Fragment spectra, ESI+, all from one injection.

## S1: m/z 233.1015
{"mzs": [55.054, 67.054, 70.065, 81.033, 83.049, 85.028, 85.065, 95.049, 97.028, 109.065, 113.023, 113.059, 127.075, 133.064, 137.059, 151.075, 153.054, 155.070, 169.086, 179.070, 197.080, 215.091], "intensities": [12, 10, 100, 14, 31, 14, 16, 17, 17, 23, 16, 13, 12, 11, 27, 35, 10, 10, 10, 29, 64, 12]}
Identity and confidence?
Precursor loses H2O to 215.091, 2 H2O to 197.080, 3 H2O to 179.070, CH2O2 + H2O to 169.086. By mass alone: 109.065 C7H9O+, 97.028 C5H5O2+, 95.049 C6H7O+, 83.049 C5H7O+, 70.065 C4H8N+. Often a marker: 70.065 (proline immonium); isomers are possible. No formula scored well. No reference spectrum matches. Eluted at 1.5 min.

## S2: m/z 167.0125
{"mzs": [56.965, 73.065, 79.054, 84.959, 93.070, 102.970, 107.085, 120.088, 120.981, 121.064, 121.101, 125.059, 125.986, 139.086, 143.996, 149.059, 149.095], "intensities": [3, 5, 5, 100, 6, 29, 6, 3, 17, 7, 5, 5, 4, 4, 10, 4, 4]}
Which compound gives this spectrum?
Reads as inorganic or metal-containing ion. Confidence 0.80. Eluted at 1.5 min.

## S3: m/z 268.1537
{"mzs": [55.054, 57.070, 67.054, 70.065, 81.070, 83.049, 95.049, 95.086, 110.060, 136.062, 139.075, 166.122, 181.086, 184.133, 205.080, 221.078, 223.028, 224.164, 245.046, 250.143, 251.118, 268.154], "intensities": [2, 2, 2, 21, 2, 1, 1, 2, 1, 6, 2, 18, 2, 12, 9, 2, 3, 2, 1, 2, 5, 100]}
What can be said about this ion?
Tentative composition C14H22NO4+. Confidence 0.68. Eluted at 1.5 min.

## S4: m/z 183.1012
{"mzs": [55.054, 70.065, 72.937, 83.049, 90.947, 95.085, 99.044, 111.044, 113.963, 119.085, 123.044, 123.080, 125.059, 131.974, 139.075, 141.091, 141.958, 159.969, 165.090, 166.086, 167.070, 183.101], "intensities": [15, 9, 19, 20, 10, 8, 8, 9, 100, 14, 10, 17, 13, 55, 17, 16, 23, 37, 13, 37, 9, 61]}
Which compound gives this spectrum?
Precursor loses H2O to 165.090, C2H2O to 141.091, C2H4O2 to 123.080, CH2O2 + H2O to 119.085. Likely formula C10H14O3 ([M+H]+, ion C10H15O3+). Much of the strong signal is not assigned to this ion. Eluted at 1.6 min.

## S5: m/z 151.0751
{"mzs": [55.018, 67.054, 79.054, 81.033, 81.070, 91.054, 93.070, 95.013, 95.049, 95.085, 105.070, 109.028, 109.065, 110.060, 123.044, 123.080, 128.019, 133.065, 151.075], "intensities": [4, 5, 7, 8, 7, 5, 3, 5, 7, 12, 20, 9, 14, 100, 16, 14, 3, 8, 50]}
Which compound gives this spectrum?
Precursor loses CO to 123.080, C2H4 to 123.044, C2H2O to 109.065, CH2O2 to 105.070. Composition C9H11O2+; not identified further. Eluted at 1.6 min.

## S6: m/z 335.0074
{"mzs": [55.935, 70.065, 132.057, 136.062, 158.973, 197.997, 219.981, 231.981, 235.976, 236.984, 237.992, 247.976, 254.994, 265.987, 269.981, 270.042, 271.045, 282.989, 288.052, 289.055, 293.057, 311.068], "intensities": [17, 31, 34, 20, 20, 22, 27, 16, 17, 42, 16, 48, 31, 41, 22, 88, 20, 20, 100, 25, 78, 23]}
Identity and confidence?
By mass alone: 70.065 C4H8N+. Often a marker: 70.065 (proline immonium); isomers are possible. No formula scored well. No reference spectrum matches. Eluted at 1.7 min.

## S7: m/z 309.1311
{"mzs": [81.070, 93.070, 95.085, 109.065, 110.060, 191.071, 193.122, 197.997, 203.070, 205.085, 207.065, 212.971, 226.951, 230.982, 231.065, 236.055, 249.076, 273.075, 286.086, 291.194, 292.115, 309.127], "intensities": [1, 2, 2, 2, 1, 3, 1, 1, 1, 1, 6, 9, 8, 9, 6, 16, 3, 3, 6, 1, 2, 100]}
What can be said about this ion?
By mass alone: 110.060 C6H8NO+, 109.065 C7H9O+, 95.085 C7H11+, 93.070 C7H9+, 81.070 C6H9+. No formula scored well. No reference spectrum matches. Eluted at 1.7 min.

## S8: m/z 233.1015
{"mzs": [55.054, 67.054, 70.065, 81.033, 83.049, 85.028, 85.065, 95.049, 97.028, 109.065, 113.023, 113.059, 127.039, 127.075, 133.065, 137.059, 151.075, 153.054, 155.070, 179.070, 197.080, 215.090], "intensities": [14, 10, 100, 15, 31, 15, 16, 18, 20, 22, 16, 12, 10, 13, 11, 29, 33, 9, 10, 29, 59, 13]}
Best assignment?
Precursor loses H2O to 215.090, 2 H2O to 197.080, 3 H2O to 179.070. By mass alone: 109.065 C7H9O+, 97.028 C5H5O2+, 95.049 C6H7O+, 83.049 C5H7O+, 70.065 C4H8N+. Often a marker: 70.065 (proline immonium); isomers are possible. No formula scored well. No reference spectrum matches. Eluted at 1.7 min.

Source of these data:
Source given for the study: Alternaria
Instrument: Q Exactive
Preparation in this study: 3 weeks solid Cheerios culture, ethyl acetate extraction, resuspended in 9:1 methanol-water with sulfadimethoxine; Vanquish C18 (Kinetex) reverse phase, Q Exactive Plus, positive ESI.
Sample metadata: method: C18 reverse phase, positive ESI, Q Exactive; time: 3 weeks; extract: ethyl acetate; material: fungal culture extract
Study: Chemical and Genetic Fungal Diversity
Tags: LCMS, ALTERNARIA
